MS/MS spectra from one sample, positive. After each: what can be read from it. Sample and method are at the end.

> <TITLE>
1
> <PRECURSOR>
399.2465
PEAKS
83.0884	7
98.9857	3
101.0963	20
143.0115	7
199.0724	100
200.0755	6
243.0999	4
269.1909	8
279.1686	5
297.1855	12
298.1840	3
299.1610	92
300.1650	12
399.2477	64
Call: [M+H]+ of C18H39O7P; best candidate, uncertain: Tri(butoxyethyl)phosphate, CCCCOCCOP(=O)(OCCOCCCC)OCCOCCCC. Class: Organic phosphoric acids and derivatives. (p = 0.60). RT 4.0 min.
Peak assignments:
101.0963 = C6H13O+
199.0724 = C6H16O5P+
279.1686 = C13H28O4P+
299.1610 = C12H28O6P+
399.2477 = C18H40O7P+ (precursor)
Possible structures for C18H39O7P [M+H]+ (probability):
Tri(butoxyethyl)phosphate, CCCCOCCOP(=O)(OCCOCCCC)OCCOCCCC, p=0.60
other, p=0.40

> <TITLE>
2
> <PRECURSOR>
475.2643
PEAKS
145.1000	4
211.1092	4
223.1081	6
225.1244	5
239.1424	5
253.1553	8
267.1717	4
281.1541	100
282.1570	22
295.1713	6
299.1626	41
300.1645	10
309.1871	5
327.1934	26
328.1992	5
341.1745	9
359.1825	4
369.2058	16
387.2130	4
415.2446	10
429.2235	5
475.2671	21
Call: Ranked ion formulas (unconfirmed): C22H39N2O9+ 0.15. Losses from the precursor: C2H4O2 to 415.2446. RT 6.2 min.

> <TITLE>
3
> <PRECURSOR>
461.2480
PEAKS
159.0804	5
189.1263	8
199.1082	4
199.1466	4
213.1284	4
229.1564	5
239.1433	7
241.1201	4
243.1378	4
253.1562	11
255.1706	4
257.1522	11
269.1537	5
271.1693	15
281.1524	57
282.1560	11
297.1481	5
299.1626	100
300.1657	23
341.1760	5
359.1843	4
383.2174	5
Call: Ranked ion formulas (unconfirmed): C21H37N2O9+ 0.11. RT 3.7 min.

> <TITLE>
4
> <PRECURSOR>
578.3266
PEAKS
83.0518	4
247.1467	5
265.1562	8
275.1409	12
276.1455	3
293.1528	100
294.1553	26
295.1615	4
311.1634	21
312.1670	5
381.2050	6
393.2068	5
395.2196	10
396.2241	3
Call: Ranked ion formulas (unconfirmed): C31H49NO7P+ 0.14. RT 3.6 min.

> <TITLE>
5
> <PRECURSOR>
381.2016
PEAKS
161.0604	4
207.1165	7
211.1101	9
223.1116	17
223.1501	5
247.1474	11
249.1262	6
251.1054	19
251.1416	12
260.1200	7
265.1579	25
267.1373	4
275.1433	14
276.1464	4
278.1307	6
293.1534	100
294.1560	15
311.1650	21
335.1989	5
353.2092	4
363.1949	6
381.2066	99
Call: Likely calcium adduct ion: CaC18H33N2O4+. (p = 0.51). RT 3.4 min.

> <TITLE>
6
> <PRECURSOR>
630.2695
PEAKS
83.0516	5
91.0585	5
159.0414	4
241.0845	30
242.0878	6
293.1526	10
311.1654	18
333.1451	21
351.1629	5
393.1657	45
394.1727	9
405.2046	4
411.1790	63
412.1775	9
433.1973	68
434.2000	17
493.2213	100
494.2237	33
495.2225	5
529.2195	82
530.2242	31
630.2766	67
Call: Ranked ion formulas (unconfirmed): C36H40NO9+ 0.16; C24H44N3O16+ 0.10. RT 3.8 min.

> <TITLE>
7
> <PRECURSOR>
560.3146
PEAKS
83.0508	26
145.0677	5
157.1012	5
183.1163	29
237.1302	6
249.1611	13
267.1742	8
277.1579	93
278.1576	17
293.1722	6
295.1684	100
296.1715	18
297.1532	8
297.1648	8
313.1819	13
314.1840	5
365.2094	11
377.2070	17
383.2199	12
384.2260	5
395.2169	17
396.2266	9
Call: Ion C31H46NO8+, likely [M+NH4]+ of C31H42O8; structure open. (p = 0.80). RT 4.4 min.
Peak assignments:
83.0508 = C5H7O+
157.1012 = C12H13+
183.1163 = C14H15+
237.1302 = C10H21O6+
249.1611 = C19H21+
267.1742 = C19H23O+
277.1579 = C20H21O+
278.1576 = C12H24NO6+
293.1722 = C17H25O4+
295.1684 = C20H23O2+
297.1532 = C12H25O8+
297.1648 = C23H21+
365.2094 = C24H29O3+
383.2199 = C24H31O4+
395.2169 = C25H31O4+
Possible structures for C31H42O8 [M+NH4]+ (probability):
CC=C(C)C(=O)OCC1(C)C2C3C=C(COC(C)=O)CC4C(=O)C(C)=CC4C3(O)C(C)CC21OC(=O)C(C)C (in silico), p=0.06
CC=C(C)C(=O)OC12CC(C)C3(O)C4C=C(C)C(=O)C4CC(COC(C)=O)=CC3C1C2(C)COC(=O)C(C)C (in silico), p=0.04
other, p=0.90

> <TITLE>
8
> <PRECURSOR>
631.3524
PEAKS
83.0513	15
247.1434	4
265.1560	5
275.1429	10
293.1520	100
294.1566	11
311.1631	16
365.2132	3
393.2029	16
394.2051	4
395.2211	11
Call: Best ion formula, uncertain: C34H51N2O9+. Another ion of the same compound would help confirm this. (p = 0.67). RT 4.2 min.
Peak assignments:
247.1434 = C14H19N2O2+
275.1429 = C20H19O+

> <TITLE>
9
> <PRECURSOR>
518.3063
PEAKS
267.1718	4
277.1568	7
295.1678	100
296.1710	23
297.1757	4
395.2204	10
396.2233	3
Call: Best ion formula, uncertain: C27H45NNaO7+. Another ion of the same compound would help confirm this. (p = 0.59). RT 4.4 min.
Peak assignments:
295.1678 = C18H24NaO2+
395.2204 = C25H31O4+

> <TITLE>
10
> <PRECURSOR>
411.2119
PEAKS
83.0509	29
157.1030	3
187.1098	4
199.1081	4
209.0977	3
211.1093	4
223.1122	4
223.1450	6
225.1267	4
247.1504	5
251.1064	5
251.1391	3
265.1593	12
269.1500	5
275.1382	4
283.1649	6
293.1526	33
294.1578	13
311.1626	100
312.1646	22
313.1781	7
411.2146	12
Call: Best ion formula, uncertain: C25H31O5+. This scan alone may not settle the call. (p = 0.69). RT 4.2 min.
Peak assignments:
211.1093 = C15H15O+
223.1122 = C16H15O+
223.1450 = C17H19+
247.1504 = C19H19+
251.1064 = C17H15O2+
265.1593 = C19H21O+
269.1500 = C18H21O2+
293.1526 = C20H21O2+
311.1626 = C20H23O3+
313.1781 = C20H25O3+
411.2146 = C25H31O5+ (precursor)

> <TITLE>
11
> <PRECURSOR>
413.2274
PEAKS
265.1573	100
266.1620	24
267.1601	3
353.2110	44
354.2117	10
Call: No annotation. RT 5.4 min.

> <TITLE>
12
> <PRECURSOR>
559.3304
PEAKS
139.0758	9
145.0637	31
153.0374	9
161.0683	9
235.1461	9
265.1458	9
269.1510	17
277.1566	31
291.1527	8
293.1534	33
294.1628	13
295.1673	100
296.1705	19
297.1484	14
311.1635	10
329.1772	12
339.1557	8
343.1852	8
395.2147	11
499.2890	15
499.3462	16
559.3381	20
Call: Ion C30H48NaO8+, likely [M+Na]+ of C30H48O8; structure open. Another ion of the same compound would help confirm this. (p = 0.75). RT 4.5 min.
Peak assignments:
139.0758 = C8H11O2+
153.0374 = C4H9O6+
265.1458 = C15H21O4+
291.1527 = C15H24NaO4+
311.1635 = C18H24NaO3+
329.1772 = C20H25O4+
339.1557 = C19H24NaO4+
343.1852 = C19H28NaO4+
395.2147 = C23H32NaO4+

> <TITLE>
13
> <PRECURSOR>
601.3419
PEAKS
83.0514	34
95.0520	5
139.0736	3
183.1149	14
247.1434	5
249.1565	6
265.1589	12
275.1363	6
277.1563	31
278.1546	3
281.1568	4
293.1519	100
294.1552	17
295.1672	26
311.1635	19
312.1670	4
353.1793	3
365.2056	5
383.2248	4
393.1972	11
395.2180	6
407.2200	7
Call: Best ion formula, uncertain: C33H49N2O8+. Another ion of the same compound would help confirm this. (p = 0.63). RT 4.4 min.
Peak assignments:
183.1149 = C14H15+
247.1434 = C14H19N2O2+
265.1589 = C19H21O+
275.1363 = C15H19N2O3+
281.1568 = C12H25O7+
311.1635 = C20H23O3+
365.2056 = C19H29N2O5+
393.1972 = C20H29N2O6+

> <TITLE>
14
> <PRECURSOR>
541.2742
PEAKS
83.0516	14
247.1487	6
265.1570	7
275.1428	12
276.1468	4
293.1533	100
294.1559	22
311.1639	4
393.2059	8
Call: Best ion formula, uncertain: C31H41O8+. (p = 0.70). RT 3.3 min.
Peak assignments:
247.1487 = C19H19+
265.1570 = C19H21O+
275.1428 = C20H19O+
293.1533 = C20H21O2+
393.2059 = C25H29O4+
Possible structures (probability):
CC=C(C)C(=O)OCC1(C)C2C3C=C(COC(C)=O)CC4(O)C(=O)C(C)=CC4C3(O)C(C)CC21OC(=O)C(C)C as [M+H-H2O]+, p=0.09
CC=C(C)C(=O)OC12CC(C)C3(O)C(C=C(COC(C)=O)CC4(O)C(=O)C(C)=CC43)C1C2(C)COC(=O)C(C)C as [M+H-H2O]+, p=0.06
CC=C(C)C(=O)OCC1(C)C2C3C=C(COC(C)=O)C=C4C(=O)C(C)=CC4C3(O)C(C)CC21OC(=O)C(C)C as [M+H]+ (in silico), p=0.04
other, p=0.81

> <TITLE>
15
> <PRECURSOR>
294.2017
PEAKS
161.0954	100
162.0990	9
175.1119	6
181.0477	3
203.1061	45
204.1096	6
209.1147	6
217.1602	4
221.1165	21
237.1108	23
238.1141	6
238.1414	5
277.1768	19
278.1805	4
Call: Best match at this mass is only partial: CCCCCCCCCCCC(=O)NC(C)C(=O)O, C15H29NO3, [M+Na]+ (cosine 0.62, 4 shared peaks). Losses from the precursor: NH3 to 277.1768. RT 3.6 min.

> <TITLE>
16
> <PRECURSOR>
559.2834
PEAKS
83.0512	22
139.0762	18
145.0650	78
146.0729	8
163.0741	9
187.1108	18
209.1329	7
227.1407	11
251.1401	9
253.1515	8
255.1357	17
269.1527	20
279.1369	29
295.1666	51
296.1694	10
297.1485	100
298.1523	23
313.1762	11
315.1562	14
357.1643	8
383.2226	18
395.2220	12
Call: Ranked ion formulas (unconfirmed): C31H44O7P+ 0.14; C38H39O4+ 0.11. RT 4.8 min.

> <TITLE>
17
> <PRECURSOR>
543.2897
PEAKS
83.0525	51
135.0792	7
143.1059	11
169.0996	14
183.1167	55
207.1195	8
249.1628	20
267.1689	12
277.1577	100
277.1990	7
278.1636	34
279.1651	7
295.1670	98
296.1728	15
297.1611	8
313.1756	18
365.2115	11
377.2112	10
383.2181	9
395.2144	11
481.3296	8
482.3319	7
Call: Best ion formula, uncertain: C31H43O8+. Another ion of the same compound would help confirm this. (p = 0.74). RT 4.3 min.
Peak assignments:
135.0792 = C9H11O+
143.1059 = C8H15O2+
169.0996 = C13H13+
183.1167 = C14H15+
249.1628 = C19H21+
277.1577 = C20H21O+
277.1990 = C14H29O5+
295.1670 = C20H23O2+
297.1611 = C23H21+
313.1756 = C20H25O3+
365.2115 = C24H29O3+
377.2112 = C25H29O3+
383.2181 = C24H31O4+

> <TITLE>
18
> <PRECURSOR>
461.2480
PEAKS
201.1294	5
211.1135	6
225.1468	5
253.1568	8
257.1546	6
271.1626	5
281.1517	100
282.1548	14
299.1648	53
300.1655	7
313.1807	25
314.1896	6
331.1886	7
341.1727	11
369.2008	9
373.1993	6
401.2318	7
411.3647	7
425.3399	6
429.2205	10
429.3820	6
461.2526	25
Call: Ranked ion formulas (unconfirmed): C21H37N2O9+ 0.10. RT 5.1 min.

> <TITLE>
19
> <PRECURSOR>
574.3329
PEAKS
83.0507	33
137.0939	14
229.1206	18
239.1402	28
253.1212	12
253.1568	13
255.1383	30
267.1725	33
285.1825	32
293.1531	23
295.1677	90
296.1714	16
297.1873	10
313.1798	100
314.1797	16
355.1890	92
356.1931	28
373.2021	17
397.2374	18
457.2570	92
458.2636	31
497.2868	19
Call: Ranked ion formulas (unconfirmed): C30H49NNaO8+ 0.10. By mass alone: 83.0507 C5H7O+. RT 6.1 min.

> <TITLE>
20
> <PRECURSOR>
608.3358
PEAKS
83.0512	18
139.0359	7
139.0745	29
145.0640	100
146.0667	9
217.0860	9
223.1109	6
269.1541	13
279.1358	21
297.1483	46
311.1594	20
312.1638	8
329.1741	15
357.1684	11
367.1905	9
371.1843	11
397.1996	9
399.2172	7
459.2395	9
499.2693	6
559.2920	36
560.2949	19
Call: Best ion formula, uncertain: C32H50NO10+. This scan alone may not settle the call. (p = 0.71). RT 6.3 min.
Peak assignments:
139.0745 = C8H11O2+
145.0640 = C10H9O+
217.0860 = C13H13O3+
223.1109 = C16H15O+
269.1541 = C18H21O2+
279.1358 = C19H19O2+
297.1483 = C19H21O3+
329.1741 = C20H25O4+
357.1684 = C21H25O5+
371.1843 = C22H27O5+
459.2395 = C26H35O7+
499.2693 = C29H39O7+
559.2920 = C31H43O9+

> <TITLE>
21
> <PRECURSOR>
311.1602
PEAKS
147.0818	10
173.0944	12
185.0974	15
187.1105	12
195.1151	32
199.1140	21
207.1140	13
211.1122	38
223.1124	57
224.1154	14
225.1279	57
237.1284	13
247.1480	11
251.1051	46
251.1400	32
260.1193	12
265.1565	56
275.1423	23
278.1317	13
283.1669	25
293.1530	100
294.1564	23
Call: Ranked ion formulas (unconfirmed): C18H24NaO3+ 0.13. Losses from the precursor: CO to 283.1669, CH2O2 to 265.1565, C2H4O2 to 251.1400. RT 3.5 min.

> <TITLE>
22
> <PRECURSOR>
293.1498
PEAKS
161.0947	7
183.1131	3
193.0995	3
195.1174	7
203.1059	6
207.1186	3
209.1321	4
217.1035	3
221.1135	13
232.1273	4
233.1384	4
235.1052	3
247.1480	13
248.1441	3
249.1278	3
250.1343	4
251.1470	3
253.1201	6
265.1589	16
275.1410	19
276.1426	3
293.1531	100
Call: Best ion formula, uncertain: C20H21O2+. Possibly formed in the source. (p = 0.67). RT 3.3 min.
Peak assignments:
161.0947 = C11H13O+
193.0995 = C15H13+
195.1174 = C15H15+
203.1059 = C13H15O2+
207.1186 = C16H15+
209.1321 = C16H17+
247.1480 = C19H19+
249.1278 = C18H17O+
253.1201 = C17H17O2+
265.1589 = C19H21O+
275.1410 = C20H19O+
293.1531 = C20H21O2+ (precursor)

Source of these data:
Source given for the study: eudicotyledons
Acquired on: Maxis II q-TOF
Preparation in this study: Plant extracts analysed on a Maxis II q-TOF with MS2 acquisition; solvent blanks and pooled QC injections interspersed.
Project: Various plant parts
MassIVE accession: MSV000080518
